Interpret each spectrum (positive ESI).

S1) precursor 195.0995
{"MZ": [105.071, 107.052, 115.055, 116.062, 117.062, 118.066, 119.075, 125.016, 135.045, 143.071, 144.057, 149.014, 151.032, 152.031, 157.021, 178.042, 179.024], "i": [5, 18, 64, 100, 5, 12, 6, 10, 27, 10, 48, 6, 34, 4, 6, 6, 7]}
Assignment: Candidate ion formulas, none certain: C11H15O3+ (52% of fragment height). It comes off at 107 s.

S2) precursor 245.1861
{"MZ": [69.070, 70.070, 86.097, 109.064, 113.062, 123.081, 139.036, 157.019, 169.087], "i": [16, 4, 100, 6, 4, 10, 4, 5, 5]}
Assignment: [M+H]+ of C12H24N2O3; a weak lead is H-Leu-Ile-OH, CCC(C)C(NC(=O)C(N)CC(C)C)C(=O)O or something close to it. Likely class: Carboxylic acids and derivatives. It comes off at 108 s.
Peak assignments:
  69.070 = C5H9+
  86.097 = C5H12N+
  109.064 = C7H9O+
  123.081 = C8H11O+
Candidates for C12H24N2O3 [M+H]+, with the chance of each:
  Isoleucylisoleucine, CCC(C)C(N)C(=O)NC(C(=O)O)C(C)CC 0.06
  Leucylleucine, CC(C)CC(N)C(=O)NC(CC(C)C)C(=O)O 0.05
  H-Leu-Ile-OH, CCC(C)C(NC(=O)C(N)CC(C)C)C(=O)O 0.05
  H-Ile-Leu-OH, CCC(C)C(N)C(=O)NC(CC(C)C)C(=O)O 0.04
  other 0.80

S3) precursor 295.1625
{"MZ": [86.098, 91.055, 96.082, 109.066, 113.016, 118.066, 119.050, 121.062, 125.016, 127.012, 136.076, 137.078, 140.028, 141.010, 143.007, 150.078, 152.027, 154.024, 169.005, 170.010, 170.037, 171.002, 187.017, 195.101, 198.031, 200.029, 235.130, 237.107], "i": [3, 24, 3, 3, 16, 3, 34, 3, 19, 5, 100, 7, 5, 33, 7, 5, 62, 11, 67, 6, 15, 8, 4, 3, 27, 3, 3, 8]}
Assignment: Likely H-Tyr-Ile-OH, CCC(C)C(NC(=O)C(N)Cc1ccc(O)cc1)C(=O)O or a close isomer (C15H22N2O4, [M+H]+). Likely class: Carboxylic acids and derivatives. It comes off at 134 s.
Peak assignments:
  91.055 = C7H7+
  119.050 = C8H7O+
  136.076 = C8H10NO+
  143.007 = C4H3N2O4+

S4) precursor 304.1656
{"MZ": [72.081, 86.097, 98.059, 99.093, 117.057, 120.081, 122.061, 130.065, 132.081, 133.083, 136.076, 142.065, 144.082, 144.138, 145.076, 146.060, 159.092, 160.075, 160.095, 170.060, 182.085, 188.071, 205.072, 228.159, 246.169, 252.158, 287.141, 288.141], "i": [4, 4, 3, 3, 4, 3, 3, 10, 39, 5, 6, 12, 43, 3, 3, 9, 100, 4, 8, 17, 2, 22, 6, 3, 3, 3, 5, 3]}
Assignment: Likely tryptophylvaline, CC(C)C(NC(=O)C(N)Cc1c[nH]c2ccccc12)C(=O)O or a close isomer (C16H21N3O3, [M+H]+). Likely class: Carboxylic acids and derivatives. It comes off at 178 s.
Peak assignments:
  86.097 = C5H12N+
  130.065 = C9H8N+
  132.081 = C9H10N+
  136.076 = C8H10NO+
  142.065 = C10H8N+
  144.082 = C10H10N+
  146.060 = C9H8NO+
  159.092 = C10H11N2+
  170.060 = C11H8NO+
  188.071 = C11H10NO2+
  287.141 = C16H19N2O3+
Candidates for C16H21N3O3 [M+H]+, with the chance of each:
  tryptophylvaline, CC(C)C(NC(=O)C(N)Cc1c[nH]c2ccccc12)C(=O)O 0.71
  other 0.29

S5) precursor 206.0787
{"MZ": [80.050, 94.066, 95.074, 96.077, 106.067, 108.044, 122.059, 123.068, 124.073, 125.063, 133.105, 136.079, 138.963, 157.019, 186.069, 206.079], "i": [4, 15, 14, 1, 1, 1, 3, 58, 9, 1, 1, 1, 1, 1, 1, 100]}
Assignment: Likely formula C9H13NO3 ([M+Na]+, ion C9H13NNaO3+). This ion alone may not settle the call. It comes off at 179 s.
Peak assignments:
  80.050 = C5H6N+
  94.066 = C6H8N+
  206.079 = C9H13NNaO3+ precursor

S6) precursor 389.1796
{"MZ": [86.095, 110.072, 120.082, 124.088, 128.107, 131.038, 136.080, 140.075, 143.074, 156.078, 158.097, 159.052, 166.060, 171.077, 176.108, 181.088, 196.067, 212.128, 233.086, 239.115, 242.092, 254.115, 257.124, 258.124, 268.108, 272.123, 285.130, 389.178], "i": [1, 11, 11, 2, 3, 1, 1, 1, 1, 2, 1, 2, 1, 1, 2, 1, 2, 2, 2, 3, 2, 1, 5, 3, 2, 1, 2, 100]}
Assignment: Likely formula C19H24N4O5 ([M+H]+, ion C19H25N4O5+). This scan alone may not settle the call. It comes off at 180 s.
Peak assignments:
  86.095 = C5H12N+
  110.072 = C5H8N3+
  120.082 = C8H10N+
  124.088 = C6H10N3+
  128.107 = C7H14NO+
  156.078 = C6H10N3O2+
  158.097 = C11H12N+
  159.052 = C4H7N4O3+
  166.060 = C7H8N3O2+
  171.077 = C7H11N2O3+
  176.108 = C11H14NO+
  181.088 = C10H13O3+
  212.128 = C11H18NO3+
  233.086 = C7H13N4O5+
  239.115 = C10H15N4O3+
  242.092 = C13H12N3O2+
  254.115 = C11H16N3O4+
  257.124 = C10H17N4O4+
  258.124 = C14H16N3O2+
  268.108 = C15H14N3O2+
  272.123 = C11H18N3O5+
  389.178 = C19H25N4O5+ precursor

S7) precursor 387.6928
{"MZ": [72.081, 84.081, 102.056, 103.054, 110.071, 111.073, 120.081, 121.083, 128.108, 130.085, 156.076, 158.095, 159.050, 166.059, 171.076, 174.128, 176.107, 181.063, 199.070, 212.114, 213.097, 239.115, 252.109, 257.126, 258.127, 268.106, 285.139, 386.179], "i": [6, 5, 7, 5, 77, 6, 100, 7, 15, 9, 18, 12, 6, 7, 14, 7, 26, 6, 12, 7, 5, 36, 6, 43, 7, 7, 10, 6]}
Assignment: Low-mass fragments fit 120.081 C8H10N+, 102.056 C4H8NO2+, 72.081 C4H10N+. Possible markers: 120.081 (phenylalanine immonium). It comes off at 181 s.

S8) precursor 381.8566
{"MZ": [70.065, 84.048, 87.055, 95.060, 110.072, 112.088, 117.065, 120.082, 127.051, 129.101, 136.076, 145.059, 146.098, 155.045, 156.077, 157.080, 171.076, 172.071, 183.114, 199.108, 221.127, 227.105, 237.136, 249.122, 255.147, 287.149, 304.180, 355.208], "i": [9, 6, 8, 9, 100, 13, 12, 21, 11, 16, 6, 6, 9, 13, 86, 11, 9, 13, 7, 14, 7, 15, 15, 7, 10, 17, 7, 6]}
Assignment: Low-mass fragments fit 87.055 C3H7N2O+, 70.065 C4H8N+. It comes off at 183 s.

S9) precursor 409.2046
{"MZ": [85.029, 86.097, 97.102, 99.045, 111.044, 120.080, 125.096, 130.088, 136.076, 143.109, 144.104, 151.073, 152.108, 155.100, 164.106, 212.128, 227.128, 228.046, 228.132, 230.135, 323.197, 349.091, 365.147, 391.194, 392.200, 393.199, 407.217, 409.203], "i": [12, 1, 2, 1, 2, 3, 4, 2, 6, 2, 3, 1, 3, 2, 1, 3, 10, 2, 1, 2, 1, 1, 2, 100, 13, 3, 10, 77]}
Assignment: Candidate ion formulas, none certain: C23H26FN4O2+ (78% of fragment height). Neutral losses: H2O to 391.194. Low-mass fragments fit 85.029 C4H5O2+. It comes off at 193 s.

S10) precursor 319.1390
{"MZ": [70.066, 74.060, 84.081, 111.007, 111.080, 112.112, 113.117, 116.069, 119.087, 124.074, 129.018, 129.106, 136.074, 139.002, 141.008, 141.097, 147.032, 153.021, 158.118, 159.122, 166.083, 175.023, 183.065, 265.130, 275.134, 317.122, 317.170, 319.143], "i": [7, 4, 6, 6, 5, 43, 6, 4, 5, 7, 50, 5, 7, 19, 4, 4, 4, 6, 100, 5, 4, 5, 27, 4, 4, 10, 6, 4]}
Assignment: Candidate ion formulas, none certain: C15H19N4O4+ (83% of fragment height). Low-mass fragments fit 112.112 C7H14N+, 84.081 C5H10N+, 70.066 C4H8N+. It comes off at 194 s.

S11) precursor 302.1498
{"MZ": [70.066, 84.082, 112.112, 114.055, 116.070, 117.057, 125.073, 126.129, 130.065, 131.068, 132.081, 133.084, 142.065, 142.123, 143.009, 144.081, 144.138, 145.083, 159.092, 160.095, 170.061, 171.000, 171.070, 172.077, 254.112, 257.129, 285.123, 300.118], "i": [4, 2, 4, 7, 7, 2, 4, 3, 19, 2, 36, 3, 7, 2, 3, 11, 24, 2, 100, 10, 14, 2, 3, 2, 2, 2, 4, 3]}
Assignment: Likely trp-pro, NC(Cc1c[nH]c2ccccc12)C(=O)N1CCCC1C(=O)O or a close isomer (C16H19N3O3, [M+H]+). Likely class: Carboxylic acids and derivatives. It comes off at 198 s.
Peak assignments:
  114.055 = C5H8NO2+
  116.070 = C5H10NO2+
  125.073 = C6H9N2O+
  130.065 = C9H8N+
  132.081 = C9H10N+
  142.065 = C10H8N+
  144.081 = C10H10N+
  159.092 = C10H11N2+
  170.061 = C11H8NO+
  285.123 = C16H17N2O3+
Candidates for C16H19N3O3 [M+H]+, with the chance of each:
  trp-pro, NC(Cc1c[nH]c2ccccc12)C(=O)N1CCCC1C(=O)O 0.83
  other 0.17

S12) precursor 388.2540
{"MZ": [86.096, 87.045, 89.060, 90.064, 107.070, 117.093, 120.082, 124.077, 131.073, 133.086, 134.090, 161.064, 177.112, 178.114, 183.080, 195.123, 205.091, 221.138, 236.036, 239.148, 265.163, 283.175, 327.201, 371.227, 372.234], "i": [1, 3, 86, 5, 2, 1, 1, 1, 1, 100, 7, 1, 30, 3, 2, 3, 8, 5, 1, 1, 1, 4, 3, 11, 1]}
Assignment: [M+NH4]+ of C16H34O9, probably Octaethylene glycol, OCCOCCOCCOCCOCCOCCOCCOCCO. Likely class: Organooxygen compounds. It comes off at 199 s.
Peak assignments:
  89.060 = C4H9O2+ from *CCOCCO
  133.086 = C6H13O3+ from *CCOCCOCCO
  177.112 = C8H17O4+ from *CCOCCOCCOCCO
  371.227 = C16H35O9+
Candidates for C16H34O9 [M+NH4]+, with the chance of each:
  Octaethylene glycol, OCCOCCOCCOCCOCCOCCOCCOCCO 0.88
  other 0.12

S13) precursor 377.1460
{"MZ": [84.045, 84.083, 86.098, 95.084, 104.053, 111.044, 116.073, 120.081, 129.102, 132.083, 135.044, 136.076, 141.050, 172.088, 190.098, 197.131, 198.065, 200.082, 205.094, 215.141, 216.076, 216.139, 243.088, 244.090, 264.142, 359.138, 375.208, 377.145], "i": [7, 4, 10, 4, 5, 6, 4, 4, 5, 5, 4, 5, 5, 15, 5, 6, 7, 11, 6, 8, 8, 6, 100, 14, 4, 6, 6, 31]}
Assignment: [M+H]+ of C17H20N4O6, probably Riboflavin, Cc1cc2nc3c(=O)[nH]c(=O)nc-3n(CC(O)C(O)C(O)CO)c2cc1C. Likely class: Pteridines and derivatives. It comes off at 200 s.
Peak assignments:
  84.045 = C4H6NO+
  111.044 = C6H7O2+
  120.081 = C8H10N+
  129.102 = C6H13N2O+
  135.044 = C8H7O2+
  136.076 = C8H10NO+
  141.050 = C2H9N2O5+
  172.088 = C10H10N3+
  190.098 = C10H12N3O+
  197.131 = C15H17+
  198.065 = C11H8N3O+
  200.082 = C11H10N3O+
  205.094 = C6H13N4O4+
  216.076 = C11H10N3O2+
  216.139 = C14H18NO+
  359.138 = C17H19N4O5+
  377.145 = C17H21N4O6+ precursor
Candidates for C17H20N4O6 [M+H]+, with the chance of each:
  Riboflavin, Cc1cc2nc3c(=O)[nH]c(=O)nc-3n(CC(O)C(O)C(O)CO)c2cc1C 0.87
  other 0.13

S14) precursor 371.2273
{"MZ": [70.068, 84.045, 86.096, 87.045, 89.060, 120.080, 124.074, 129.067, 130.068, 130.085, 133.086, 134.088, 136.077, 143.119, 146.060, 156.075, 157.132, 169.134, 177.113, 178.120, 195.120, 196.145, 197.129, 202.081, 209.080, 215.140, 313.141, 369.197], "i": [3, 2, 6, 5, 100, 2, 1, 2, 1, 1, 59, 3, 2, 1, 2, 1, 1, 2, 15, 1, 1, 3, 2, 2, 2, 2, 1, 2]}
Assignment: [M+H]+ of C16H34O9, probably Octaethylene glycol, OCCOCCOCCOCCOCCOCCOCCOCCO. Likely class: Organooxygen compounds. It comes off at 201 s.
Peak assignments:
  87.045 = C4H7O2+
  89.060 = C4H9O2+ from *CCOCCO
  133.086 = C6H13O3+ from *CCOCCOCCO
  177.113 = C8H17O4+ from *CCOCCOCCOCCO
Candidates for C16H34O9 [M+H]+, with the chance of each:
  Octaethylene glycol, OCCOCCOCCOCCOCCOCCOCCOCCO 0.90
  other 0.10

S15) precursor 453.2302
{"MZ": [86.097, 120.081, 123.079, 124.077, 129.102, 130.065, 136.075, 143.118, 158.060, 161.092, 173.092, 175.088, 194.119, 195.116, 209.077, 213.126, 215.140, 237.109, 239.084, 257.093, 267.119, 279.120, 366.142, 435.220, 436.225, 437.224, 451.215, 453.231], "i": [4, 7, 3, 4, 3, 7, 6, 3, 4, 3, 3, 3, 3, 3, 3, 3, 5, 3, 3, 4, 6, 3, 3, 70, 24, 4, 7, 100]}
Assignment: Neutral losses: H2O to 435.220. Low-mass fragments fit 124.077 C7H10NO+, 86.097 C5H12N+. It comes off at 204 s.

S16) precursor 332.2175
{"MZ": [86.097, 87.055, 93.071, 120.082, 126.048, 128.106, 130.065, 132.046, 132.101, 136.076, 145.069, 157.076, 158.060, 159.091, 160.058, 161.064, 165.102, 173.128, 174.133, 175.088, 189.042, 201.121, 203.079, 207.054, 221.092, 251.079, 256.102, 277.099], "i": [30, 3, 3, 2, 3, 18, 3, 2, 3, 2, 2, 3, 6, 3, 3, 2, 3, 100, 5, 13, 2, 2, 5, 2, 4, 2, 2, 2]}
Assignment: Likely formula C15H29N3O5 ([M+H]+, ion C15H30N3O5+). This scan alone may not settle the call. It comes off at 205 s.
Peak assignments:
  86.097 = C5H12N+
  128.106 = C7H14NO+
  158.060 = C10H8NO+
  173.128 = C8H17N2O2+
  175.088 = C10H11N2O+
Candidates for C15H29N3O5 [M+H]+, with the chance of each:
  Ser-Ile-Ile, CCC(C)C(NC(=O)C(NC(=O)C(N)CO)C(C)CC)C(=O)O 0.17
  Ser-Leu-Leu, CC(C)CC(NC(=O)C(CC(C)C)NC(=O)C(N)CO)C(=O)O 0.06
  Ser-Ile-Leu, CCC(C)C(NC(=O)C(N)CO)C(=O)NC(CC(C)C)C(=O)O 0.06
  Thr-Val-Leu, CC(C)CC(NC(=O)C(NC(=O)C(N)C(C)O)C(C)C)C(=O)O 0.05
  Thr-Val-Ile, CCC(C)C(NC(=O)C(NC(=O)C(N)C(C)O)C(C)C)C(=O)O 0.05
  other 0.61

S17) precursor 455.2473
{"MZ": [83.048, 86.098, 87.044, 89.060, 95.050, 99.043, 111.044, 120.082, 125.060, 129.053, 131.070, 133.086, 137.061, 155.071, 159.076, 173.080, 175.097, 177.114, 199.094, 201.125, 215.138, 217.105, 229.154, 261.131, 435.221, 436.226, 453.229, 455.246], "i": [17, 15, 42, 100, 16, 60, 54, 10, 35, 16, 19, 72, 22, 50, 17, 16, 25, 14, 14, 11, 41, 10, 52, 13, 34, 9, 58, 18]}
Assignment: Low-mass fragments fit 89.060 C4H9O2+, 87.044 C4H7O2+, 86.098 C5H12N+. Possible markers: 89.060 (polyethylene glycol unit). It comes off at 206 s.

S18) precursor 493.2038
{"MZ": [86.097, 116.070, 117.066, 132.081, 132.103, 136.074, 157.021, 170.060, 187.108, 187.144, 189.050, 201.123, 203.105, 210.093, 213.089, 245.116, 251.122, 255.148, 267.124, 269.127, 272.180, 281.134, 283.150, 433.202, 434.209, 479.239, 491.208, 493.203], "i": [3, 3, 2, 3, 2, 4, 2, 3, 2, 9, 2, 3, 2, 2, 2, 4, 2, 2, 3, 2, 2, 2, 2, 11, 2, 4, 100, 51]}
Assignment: Best ion formula, uncertain: C20H38KO11+. This ion alone may not settle the call. Some main peaks are unassigned, so the spectrum may be mixed. It comes off at 207 s.

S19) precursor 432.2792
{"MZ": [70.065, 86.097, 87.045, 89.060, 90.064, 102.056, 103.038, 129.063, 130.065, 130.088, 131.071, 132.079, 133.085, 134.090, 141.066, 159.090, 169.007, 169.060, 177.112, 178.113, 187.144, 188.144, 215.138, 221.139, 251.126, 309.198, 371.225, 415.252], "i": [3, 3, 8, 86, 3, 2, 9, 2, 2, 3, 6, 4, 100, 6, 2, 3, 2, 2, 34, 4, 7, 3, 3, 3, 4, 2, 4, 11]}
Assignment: [M+NH4]+ of C18H38O10, probably Nonaethylene glycol, OCCOCCOCCOCCOCCOCCOCCOCCOCCO. Likely class: Organooxygen compounds. It comes off at 210 s.
Peak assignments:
  87.045 = C4H7O2+
  89.060 = C4H9O2+ from *CCOCCO
  103.038 = C4H7O3+
  131.071 = C6H11O3+
  133.085 = C6H13O3+ from *CCOCCOCCO
  177.112 = C8H17O4+ from *CCOCCOCCOCCO
  371.225 = C16H35O9+ from *OCCOCCOCCOCCOCCOCCOCCOCCO
  415.252 = C18H39O10+
Candidates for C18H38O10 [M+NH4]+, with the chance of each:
  Nonaethylene glycol, OCCOCCOCCOCCOCCOCCOCCOCCOCCO 0.85
  other 0.15

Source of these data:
Sample origin: Homo sapiens
MS platform: maXis
Sample: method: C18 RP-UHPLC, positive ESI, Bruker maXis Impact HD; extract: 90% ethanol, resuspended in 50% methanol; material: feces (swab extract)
Project: feeding study
Keywords: human, fecal, swab wash test
